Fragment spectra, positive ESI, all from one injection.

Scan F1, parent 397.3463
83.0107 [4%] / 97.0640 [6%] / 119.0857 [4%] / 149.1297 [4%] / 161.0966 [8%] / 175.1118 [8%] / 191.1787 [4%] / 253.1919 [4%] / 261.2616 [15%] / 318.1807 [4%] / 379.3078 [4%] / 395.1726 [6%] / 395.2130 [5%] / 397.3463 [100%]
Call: Composition C28H45O+; not identified further. Elutes at 785 s.

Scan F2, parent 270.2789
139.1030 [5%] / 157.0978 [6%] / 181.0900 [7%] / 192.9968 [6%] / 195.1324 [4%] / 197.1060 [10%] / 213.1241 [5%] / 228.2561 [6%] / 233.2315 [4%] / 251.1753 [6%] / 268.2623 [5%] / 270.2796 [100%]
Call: Best ion formula, uncertain: C17H36NO+. Elutes at 785 s.

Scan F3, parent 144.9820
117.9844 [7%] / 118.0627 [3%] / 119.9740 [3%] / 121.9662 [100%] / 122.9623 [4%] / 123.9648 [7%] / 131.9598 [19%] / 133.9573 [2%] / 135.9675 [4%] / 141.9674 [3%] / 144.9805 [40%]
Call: Likely inorganic or metal-containing ion. (p = 0.80). Elutes at 786 s.

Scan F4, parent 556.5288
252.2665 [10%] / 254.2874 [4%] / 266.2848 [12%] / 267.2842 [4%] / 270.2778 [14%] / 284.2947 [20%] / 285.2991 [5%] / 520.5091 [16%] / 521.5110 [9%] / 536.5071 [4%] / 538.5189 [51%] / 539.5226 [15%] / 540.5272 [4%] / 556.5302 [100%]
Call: Probably Cer 34:0;O3, C34H69NO4, as [M+H]+. (p = 0.84). Elutes at 786 s.
Peak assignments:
  266.2848: C18H36N+
  284.2947: C18H38NO+
  520.5091: C34H66NO2+ (loss of 2 H2O)
  538.5189: C34H68NO3+ (loss of H2O)
  556.5302: C34H70NO4+ precursor

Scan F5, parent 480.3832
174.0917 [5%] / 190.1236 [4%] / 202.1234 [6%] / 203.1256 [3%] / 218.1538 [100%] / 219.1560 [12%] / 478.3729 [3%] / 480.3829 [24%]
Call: Candidate ion formulas, none certain: C32H50NO2+ (36% of fragment height). If C32H50NO2+: fragment formulas: 218.1538 C14H20NO+, 202.1234 C13H16NO+, 174.0917 C11H12NO+. Elutes at 789 s.

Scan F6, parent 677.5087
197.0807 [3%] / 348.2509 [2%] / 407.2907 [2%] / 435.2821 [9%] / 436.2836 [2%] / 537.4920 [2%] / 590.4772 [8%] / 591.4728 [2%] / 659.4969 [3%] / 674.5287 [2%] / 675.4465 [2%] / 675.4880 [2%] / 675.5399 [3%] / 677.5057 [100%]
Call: Best ion formula, uncertain: C37H70N2NaO7+. Another ion of the same compound would help confirm this. Elutes at 791 s.

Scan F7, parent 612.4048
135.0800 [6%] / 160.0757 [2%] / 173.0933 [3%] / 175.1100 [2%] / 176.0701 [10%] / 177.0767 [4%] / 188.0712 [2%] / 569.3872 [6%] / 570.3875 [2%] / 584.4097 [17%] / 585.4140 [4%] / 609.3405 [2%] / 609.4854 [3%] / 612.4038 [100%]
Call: Losses from the precursor: CO to 584.4097. Small ions: 135.0800 C9H11O+. Elutes at 791 s.

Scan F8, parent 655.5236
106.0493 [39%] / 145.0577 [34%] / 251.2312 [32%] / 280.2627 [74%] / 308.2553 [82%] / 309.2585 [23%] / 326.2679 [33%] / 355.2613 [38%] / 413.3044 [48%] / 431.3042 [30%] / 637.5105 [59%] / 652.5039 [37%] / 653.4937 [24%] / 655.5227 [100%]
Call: Best ion formula, uncertain: C37H71N2O7+. This scan alone may not settle the call. Elutes at 793 s.

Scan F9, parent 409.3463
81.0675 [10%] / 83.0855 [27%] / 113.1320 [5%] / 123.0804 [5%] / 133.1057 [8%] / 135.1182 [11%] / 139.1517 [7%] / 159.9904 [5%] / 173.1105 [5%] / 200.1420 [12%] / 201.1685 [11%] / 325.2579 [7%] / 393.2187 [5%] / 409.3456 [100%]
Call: Best ion formula, uncertain: C29H45O+. Elutes at 793 s.

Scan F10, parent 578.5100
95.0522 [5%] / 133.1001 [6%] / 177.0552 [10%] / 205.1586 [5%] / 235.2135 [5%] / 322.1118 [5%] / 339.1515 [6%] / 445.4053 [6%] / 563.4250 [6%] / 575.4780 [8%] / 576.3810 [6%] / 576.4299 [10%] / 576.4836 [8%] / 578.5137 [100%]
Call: Best ion formula, uncertain: C34H69NNaO4+. Another ion of the same compound would help confirm this. Elutes at 795 s.

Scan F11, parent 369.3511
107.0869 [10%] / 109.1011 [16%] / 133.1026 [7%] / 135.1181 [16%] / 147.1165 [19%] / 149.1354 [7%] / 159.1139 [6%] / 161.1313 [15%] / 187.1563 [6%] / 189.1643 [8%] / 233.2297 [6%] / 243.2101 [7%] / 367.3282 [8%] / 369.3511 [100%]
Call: Composition C27H45+; not identified further. This scan alone may not settle the call. Elutes at 796 s.

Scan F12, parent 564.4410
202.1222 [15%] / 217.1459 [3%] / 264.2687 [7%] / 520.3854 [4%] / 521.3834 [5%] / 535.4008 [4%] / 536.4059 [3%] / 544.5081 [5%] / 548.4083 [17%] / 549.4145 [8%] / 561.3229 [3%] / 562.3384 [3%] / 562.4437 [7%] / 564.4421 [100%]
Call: Not annotated. Elutes at 797 s.

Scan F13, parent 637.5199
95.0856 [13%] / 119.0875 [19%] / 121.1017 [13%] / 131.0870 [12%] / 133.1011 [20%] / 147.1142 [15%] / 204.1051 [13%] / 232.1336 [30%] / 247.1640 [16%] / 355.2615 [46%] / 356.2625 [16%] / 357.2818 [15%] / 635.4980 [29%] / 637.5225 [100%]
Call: Small ions: 133.1011 C10H13+, 95.0856 C7H11+. Elutes at 798 s.

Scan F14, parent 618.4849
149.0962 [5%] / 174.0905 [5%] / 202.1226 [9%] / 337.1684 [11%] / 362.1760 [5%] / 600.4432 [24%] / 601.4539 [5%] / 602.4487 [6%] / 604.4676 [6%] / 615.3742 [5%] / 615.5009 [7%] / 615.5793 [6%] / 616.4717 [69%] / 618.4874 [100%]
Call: Small ions: 149.0962 C10H13O+. Elutes at 801 s.

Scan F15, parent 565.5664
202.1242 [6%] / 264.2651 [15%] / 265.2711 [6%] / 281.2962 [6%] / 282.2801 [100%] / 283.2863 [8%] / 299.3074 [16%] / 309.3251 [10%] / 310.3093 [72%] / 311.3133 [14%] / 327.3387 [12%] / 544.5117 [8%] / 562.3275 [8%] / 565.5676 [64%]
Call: Composition C36H73N2O2+; not identified further. This scan alone may not settle the call. Elutes at 802 s.

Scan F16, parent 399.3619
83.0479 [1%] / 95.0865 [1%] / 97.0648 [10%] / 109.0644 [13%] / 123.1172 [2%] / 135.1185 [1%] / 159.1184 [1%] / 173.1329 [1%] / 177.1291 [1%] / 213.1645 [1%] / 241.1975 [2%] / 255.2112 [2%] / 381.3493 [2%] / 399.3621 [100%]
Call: [M+H]+ of C28H46O; best candidate, uncertain: campest-4-en-3-one, CC(C)C(C)CCC(C)C1CCC2C3CCC4=CC(=O)CCC4(C)C3CCC12C. (p = 0.67). Elutes at 803 s.
Chance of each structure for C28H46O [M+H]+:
  campest-4-en-3-one, CC(C)C(C)CCC(C)C1CCC2C3CCC4=CC(=O)CCC4(C)C3CCC12C, p=67%
  CCC(C)CCCC(C)C1CCC2C3CCC4=CC(=O)CCC4(C)C3CCC12C, p=3%
  other, p=30%
Peak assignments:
  97.0648: C6H9O+
  109.0644: C7H9O+
  123.1172: C9H15+
  173.1329: C13H17+
  213.1645: C16H21+
  255.2112: C19H27+
  399.3621: C28H47O+ precursor

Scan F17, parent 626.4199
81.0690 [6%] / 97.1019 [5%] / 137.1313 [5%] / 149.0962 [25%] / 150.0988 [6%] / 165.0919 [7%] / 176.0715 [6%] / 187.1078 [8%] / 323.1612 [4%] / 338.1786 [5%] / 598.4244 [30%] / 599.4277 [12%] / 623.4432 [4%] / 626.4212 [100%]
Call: Losses from the precursor: CO to 598.4244. Small ions: 149.0962 C10H13O+. Elutes at 805 s.

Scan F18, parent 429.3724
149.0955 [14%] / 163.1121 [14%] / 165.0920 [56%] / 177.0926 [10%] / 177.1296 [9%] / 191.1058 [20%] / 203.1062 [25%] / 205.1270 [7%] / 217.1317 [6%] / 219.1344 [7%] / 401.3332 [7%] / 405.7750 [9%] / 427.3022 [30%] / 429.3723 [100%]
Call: Composition C29H49O2+; not identified further. Elutes at 807 s.

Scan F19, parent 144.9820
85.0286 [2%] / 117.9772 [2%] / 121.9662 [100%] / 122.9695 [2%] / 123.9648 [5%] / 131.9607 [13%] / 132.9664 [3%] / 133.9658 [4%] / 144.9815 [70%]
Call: Likely inorganic or metal-containing ion. (p = 0.80). Elutes at 808 s.

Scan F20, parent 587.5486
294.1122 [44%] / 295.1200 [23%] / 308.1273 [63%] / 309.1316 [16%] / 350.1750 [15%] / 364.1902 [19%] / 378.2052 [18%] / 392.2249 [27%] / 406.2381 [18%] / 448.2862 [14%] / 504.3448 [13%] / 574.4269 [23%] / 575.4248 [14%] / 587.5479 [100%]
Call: Composition C36H72N2NaO2+; not identified further. Another ion of the same compound would help confirm this. Elutes at 808 s.

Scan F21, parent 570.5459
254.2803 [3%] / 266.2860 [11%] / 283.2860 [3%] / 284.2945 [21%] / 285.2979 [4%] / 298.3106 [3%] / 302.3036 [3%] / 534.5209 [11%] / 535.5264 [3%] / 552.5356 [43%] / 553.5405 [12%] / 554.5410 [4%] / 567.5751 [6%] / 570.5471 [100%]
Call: A weak lead: Cer 35:0;O3, C35H71NO4, [M+H]+. (p = 0.51). Elutes at 809 s.
Peak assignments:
  284.2945: C18H38NO+
  298.3106: C19H40NO+
  552.5356: C35H70NO3+ (loss of H2O)
  570.5471: C35H72NO4+ precursor

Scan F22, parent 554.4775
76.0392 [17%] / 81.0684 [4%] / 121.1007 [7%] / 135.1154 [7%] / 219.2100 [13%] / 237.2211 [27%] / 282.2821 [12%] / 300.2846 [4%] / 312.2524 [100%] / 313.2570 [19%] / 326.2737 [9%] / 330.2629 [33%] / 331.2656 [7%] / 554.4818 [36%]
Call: Tentatively CC(C)CCCCCCCCCCCC(=O)OC(CCCCCCCCCCC(C)C)CC(=O)NCC(=O)O or a related isomer (C33H63NO5, [M+H]+). Class: Carboxylic acids and derivatives. (p = 0.52). Elutes at 809 s.
Chance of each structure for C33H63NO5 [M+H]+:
  Topostin B-553, CCCCCCCCCCCCCC(CC(=O)NCC(=O)O)OC(=O)CCCCCCCCCCCC(C)C, p=17%
  CC(C)CCCCCCCCCCCC(=O)OC(CCCCCCCCCCC(C)C)CC(=O)NCC(=O)O, p=14%
  other, p=69%
Peak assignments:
  76.0392: C2H6NO2+
  121.1007: C9H13+
  219.2100: C16H27+
  237.2211: C16H29O+
  312.2524: C18H34NO3+
  330.2629: C18H36NO4+
  554.4818: C33H64NO5+ precursor

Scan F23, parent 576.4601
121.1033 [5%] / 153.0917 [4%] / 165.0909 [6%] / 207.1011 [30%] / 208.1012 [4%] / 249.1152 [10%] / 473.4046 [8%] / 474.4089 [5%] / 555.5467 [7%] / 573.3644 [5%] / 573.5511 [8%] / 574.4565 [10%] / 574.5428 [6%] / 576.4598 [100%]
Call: Composition C33H63NNaO5+; not identified further. Another ion of the same compound would help confirm this. Elutes at 812 s.

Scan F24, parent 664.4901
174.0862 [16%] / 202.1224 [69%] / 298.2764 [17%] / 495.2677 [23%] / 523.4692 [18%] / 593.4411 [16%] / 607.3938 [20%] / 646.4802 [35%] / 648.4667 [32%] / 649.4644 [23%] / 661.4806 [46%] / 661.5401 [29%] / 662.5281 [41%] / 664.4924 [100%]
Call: A weak lead: PE 30:0, C35H70NO8P, [M+H]+. Elutes at 816 s.

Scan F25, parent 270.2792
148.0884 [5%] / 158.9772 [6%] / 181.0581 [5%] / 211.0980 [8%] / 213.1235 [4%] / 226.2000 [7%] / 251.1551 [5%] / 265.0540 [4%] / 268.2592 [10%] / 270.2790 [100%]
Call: Best ion formula, uncertain: C17H36NO+. This scan alone may not settle the call. Elutes at 817 s.

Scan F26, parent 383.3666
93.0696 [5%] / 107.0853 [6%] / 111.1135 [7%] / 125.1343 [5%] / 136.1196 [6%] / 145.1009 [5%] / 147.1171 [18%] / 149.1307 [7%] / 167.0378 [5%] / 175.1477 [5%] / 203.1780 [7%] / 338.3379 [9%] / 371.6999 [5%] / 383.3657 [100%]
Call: Composition C28H47+; not identified further. This scan alone may not settle the call. Elutes at 820 s.

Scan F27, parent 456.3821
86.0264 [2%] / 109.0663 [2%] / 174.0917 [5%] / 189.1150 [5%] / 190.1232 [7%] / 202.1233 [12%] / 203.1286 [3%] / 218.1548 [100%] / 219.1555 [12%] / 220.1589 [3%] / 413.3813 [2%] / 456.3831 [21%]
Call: Best ion formula, uncertain: C30H50NO2+. Elutes at 820 s.

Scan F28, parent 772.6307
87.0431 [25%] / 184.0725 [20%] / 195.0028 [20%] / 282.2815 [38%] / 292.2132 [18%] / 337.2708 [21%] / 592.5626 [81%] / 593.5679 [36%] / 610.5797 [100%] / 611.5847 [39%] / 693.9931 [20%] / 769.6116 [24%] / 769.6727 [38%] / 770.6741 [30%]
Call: Best ion formula, uncertain: C44H86NO9+. This scan alone may not settle the call. Elutes at 821 s.

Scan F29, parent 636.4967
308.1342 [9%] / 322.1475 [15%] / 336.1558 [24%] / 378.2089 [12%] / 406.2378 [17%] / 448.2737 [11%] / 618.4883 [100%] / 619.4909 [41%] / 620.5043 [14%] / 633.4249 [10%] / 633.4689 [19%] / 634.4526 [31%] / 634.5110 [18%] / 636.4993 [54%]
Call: Best ion formula, uncertain: C41H66NO4+. This scan alone may not settle the call. Elutes at 823 s.

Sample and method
Source: Mus musculus
Instrument: maXis
Preparation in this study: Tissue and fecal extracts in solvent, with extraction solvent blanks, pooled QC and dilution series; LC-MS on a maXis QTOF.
Project: CalTech murine model autism study
